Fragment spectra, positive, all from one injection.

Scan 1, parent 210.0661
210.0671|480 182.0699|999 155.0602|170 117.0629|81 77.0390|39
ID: Best ion formula, uncertain: C12H8N3O+. Confidence 0.51. It comes off at 22.7 min.
Assigned peaks: 210.0671 C12H8N3O+ (precursor); 182.0699 C11H8N3+ loss of CO; 155.0602 C10H7N2+ loss of C2HNO

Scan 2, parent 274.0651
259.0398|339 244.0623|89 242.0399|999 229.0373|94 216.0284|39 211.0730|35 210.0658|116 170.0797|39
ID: Neutral losses: CH4O to 242.0399. Ranked ion formulas (unconfirmed): C13H12N3O2S+ 0.75. Top candidate: [M+H]+ of C13H11N3O2S. Assuming C13H12N3O2S+: fragment formulas: 242.0399 C12H8N3OS+, 210.0658 C12H8N3O+. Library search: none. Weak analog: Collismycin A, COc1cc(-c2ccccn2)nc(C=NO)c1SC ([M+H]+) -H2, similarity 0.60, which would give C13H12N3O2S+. It comes off at 22.6 min.

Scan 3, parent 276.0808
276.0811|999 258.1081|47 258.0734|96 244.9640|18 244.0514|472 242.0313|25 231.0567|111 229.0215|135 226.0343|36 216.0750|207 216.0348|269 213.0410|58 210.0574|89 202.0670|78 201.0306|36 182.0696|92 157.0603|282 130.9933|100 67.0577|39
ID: Tentatively Collismycin A, COc1cc(-c2ccccn2)nc(C=NO)c1SC (C13H13N3O2S, [M+H]+). Confidence 0.56. It comes off at 22.3 min.
Chance of each structure for C13H13N3O2S [M+H]+: Collismycin A, COc1cc(-c2ccccn2)nc(C=NO)c1SC: 0.56; other: 0.44
Assigned peaks: 276.0811 C13H14N3O2S+ (precursor); 244.0514 C12H10N3OS+ loss of CH4O; 231.0567 C12H11N2OS+ loss of CH3NO; 216.0750 C11H10N3O2+ loss of C2H4S; 210.0574 C10H12NO2S+ loss of C3H2N2; 202.0670 C12H12NS+ loss of CH2N2O2; 182.0696 C11H8N3+ loss of C2H6O2S

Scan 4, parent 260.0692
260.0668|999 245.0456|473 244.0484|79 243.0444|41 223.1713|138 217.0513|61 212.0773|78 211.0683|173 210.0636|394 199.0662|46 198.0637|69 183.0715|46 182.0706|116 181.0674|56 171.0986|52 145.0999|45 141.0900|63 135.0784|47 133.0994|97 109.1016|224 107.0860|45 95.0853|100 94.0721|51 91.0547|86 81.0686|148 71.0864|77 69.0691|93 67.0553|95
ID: Fragments with one fitting formula: 109.1016 C8H13+, 107.0860 C8H11+, 71.0864 C5H11+, 69.0691 C5H9+, 67.0553 C5H7+. Ranked ion formulas (unconfirmed): C9H14N3O4S+ 0.45; C10H15NO5P+ 0.40. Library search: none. It comes off at 22.8 min.

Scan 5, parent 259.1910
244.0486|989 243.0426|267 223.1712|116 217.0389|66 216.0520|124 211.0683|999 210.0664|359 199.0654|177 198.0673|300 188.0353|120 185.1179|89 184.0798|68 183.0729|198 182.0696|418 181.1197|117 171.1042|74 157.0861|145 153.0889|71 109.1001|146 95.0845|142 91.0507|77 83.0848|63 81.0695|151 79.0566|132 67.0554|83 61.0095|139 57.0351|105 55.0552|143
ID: Best ion formula, uncertain: C14H27O4+. It comes off at 22.8 min.

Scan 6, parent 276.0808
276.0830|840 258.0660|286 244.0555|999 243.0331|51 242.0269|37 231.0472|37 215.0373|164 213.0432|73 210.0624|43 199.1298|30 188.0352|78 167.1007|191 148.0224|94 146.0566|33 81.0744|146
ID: [M+H]+ of C13H13N3O2S, probably Collismycin A, COc1cc(-c2ccccn2)nc(C=NO)c1SC. Confidence 0.81. It comes off at 22.0 min.
Chance of each structure for C13H13N3O2S [M+H]+: Collismycin A, COc1cc(-c2ccccn2)nc(C=NO)c1SC: 0.81; other: 0.19
Assigned peaks: 244.0555 C12H10N3OS+ loss of CH4O; 148.0224 C8H6NS+

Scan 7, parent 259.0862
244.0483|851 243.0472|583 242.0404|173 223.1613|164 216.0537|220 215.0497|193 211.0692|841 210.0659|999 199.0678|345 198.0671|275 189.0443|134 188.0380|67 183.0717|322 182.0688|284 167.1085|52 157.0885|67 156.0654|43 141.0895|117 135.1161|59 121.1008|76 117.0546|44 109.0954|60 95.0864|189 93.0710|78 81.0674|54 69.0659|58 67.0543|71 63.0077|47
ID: Fragments with one fitting formula: 95.0864 C7H11+, 93.0710 C7H9+. Formula: undetermined. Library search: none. It comes off at 22.7 min.

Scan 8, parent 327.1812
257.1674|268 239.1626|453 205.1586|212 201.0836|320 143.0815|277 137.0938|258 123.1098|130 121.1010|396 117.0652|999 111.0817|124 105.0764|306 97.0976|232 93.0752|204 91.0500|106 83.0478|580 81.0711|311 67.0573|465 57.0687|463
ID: Fragments with one fitting formula: 81.0711 C6H9+, 57.0687 C4H9+. Formula: undetermined. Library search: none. It comes off at 22.7 min.

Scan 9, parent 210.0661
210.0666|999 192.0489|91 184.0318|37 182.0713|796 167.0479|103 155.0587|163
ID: Ion C12H8N3O+, likely [M+H]+ of C12H7N3O; structure open. Confidence 0.71. It comes off at 22.7 min.
Assigned peaks: 210.0666 C12H8N3O+ (precursor); 182.0713 C11H8N3+ loss of CO; 155.0587 C10H7N2+ loss of C2HNO

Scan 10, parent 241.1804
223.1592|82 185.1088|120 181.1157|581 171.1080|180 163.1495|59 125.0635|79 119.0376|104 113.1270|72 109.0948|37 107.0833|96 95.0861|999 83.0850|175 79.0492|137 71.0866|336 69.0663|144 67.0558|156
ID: Composition C14H25O3+; not identified further. A better scan would help confirm this. Confidence 0.92. It comes off at 22.7 min.
Assigned peaks: 163.1495 C12H19+ loss of C2H6O3; 95.0861 C7H11+; 83.0850 C6H11+; 71.0866 C5H11+; 67.0558 C5H7+

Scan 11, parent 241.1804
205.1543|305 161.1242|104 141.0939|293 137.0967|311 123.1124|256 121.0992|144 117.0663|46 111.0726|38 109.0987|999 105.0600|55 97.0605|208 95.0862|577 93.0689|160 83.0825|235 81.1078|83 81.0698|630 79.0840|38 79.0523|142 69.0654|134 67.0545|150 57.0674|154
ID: Best ion formula, uncertain: C14H25O3+. A better scan would help confirm this. Much of the strong signal is not assigned to this ion. It comes off at 22.5 min.

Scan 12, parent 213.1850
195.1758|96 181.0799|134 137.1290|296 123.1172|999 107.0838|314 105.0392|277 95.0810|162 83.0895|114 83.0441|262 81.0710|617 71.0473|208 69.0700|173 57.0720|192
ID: Ion C13H25O2+, likely [M+H]+ of C13H24O2; structure open. Confidence 0.87. It comes off at 22.5 min.
Chance of each structure for C13H24O2 [M+H]+: 6-Hydroxydihydrotheaspirane, CC1CCC2(O1)C(C)(C)CCCC2(C)O: 0.21; 2,9-dimethyl-6-propan-2-yl-1-oxaspiro[4.4]nonan-9-ol, CC1CCC2(O1)C(C(C)C)CCC2(C)O: 0.06; other: 0.73
Assigned peaks: 195.1758 C13H23O+ loss of H2O; 123.1172 C9H15+ loss of C4H10O2; 107.0838 C8H11+; 81.0710 C6H9+; 71.0473 C4H7O+; 69.0700 C5H9+

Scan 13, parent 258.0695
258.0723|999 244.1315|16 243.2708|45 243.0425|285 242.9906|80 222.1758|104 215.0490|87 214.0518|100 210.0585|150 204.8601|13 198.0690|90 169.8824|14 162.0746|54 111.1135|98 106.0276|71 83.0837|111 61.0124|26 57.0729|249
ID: Composition C13H12N3OS+; not identified further. A better scan would help confirm this. It comes off at 22.1 min.

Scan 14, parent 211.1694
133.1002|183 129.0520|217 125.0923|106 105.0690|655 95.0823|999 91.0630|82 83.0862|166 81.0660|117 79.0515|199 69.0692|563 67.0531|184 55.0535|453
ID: Ion C13H23O2+, likely [M+H]+ of C13H22O2; structure open. Confidence 0.87. It comes off at 22.2 min.
Chance of each structure for C13H22O2 [M+H]+: Bornyl propanoate, CCC(=O)OC1CC2CCC1(C)C2(C)C: 0.30; 1,5-Dimethyl-1-vinylhex-4-enyl propionate, C=CC(C)(CCC=C(C)C)OC(=O)CC: 0.09; cyclododecene-1-carboxylic acid, O=C(O)C1=CCCCCCCCCCC1: 0.04; other: 0.57
Assigned peaks: 133.1002 C10H13+ loss of C3H10O2; 105.0690 C8H9+; 83.0862 C6H11+; 69.0692 C5H9+; 67.0531 C5H7+; 55.0535 C4H7+

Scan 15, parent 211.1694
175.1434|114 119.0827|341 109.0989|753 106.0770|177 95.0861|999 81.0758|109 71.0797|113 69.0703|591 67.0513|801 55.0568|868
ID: Composition C13H23O2+; not identified further. A better scan would help confirm this. Much of the strong signal is not assigned to this ion. It comes off at 22.0 min.

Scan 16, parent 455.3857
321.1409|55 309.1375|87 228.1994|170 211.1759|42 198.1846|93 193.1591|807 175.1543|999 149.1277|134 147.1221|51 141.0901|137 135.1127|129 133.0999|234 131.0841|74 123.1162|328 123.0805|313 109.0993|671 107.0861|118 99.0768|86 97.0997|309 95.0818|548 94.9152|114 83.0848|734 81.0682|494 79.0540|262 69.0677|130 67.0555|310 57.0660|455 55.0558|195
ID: Fragments with one fitting formula: 107.0861 C8H11+, 97.0997 C7H13+, 83.0848 C6H11+, 67.0555 C5H7+, 55.0558 C4H7+. Formula: undetermined. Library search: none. It comes off at 22.1 min.

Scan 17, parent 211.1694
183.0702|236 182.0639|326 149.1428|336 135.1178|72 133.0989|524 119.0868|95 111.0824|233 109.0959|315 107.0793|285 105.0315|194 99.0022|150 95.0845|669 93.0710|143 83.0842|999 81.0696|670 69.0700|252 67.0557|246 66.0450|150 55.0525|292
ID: Best ion formula, uncertain: C13H23O2+. Confidence 0.86. It comes off at 22.4 min.
Assigned peaks: 135.1178 C10H15+ loss of C3H8O2; 95.0845 C7H11+; 93.0710 C7H9+; 83.0842 C6H11+; 81.0696 C6H9+; 69.0700 C5H9+; 67.0557 C5H7+; 55.0525 C4H7+

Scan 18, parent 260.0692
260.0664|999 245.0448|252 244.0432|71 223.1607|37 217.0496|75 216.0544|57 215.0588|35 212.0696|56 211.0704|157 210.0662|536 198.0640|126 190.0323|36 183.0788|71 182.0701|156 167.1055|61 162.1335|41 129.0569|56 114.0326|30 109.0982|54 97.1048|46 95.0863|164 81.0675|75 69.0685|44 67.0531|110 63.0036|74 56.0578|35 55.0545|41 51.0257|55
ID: Fragments with one fitting formula: 95.0863 C7H11+, 69.0685 C5H9+, 55.0545 C4H7+. Formula: undetermined. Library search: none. It comes off at 22.5 min.

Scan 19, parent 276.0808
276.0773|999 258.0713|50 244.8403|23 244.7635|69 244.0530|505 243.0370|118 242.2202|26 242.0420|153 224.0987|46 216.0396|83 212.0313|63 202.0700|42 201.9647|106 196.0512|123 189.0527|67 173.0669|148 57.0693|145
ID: [M+H]+ of C13H13N3O2S, probably Collismycin A, COc1cc(-c2ccccn2)nc(C=NO)c1SC. A better scan would help confirm this. Confidence 0.76. It comes off at 22.1 min.
Chance of each structure for C13H13N3O2S [M+H]+: Collismycin A, COc1cc(-c2ccccn2)nc(C=NO)c1SC: 0.76; other: 0.24
Assigned peaks: 276.0773 C13H14N3O2S+ (precursor); 258.0713 C13H12N3OS+ loss of H2O; 244.0530 C12H10N3OS+ loss of CH4O; 202.0700 C12H12NS+ loss of CH2N2O2; 196.0512 C11H6N3O+ loss of C2H8OS; 57.0693 C4H9+

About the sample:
Sample origin: Nocardia sp.
MS platform: 6530A Q-TOF LC/MS
Latitude and longitude as deposited: 26.59 N, 102.03 W
Strain: CC227C
Project: Mexican Actinobacterial Isolates
Repository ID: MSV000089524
